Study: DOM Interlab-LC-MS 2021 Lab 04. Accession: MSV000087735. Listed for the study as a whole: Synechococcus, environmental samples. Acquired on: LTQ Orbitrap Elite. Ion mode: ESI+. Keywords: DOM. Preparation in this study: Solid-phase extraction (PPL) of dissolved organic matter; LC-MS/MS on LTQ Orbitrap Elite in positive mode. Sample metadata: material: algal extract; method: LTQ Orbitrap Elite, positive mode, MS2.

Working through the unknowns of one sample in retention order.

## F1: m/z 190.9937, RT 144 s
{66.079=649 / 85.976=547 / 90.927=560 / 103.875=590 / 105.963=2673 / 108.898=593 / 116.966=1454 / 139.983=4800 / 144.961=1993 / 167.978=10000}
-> Reads as inorganic or metal-containing ion.

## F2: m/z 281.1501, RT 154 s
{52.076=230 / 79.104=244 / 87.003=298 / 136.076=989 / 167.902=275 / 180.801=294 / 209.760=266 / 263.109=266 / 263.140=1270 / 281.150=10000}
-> Tentative composition C14H21N2O4+. This spectrum alone may not be enough to confirm it.
Assigned peaks: 136.076 = C8H10NO+; 263.140 = C14H19N2O3+ (loss of H2O); 281.150 = C14H21N2O4+ (precursor)

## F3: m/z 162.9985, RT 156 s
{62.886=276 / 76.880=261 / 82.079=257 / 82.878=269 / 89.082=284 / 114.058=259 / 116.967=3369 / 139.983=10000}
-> Reads as inorganic or metal-containing ion.
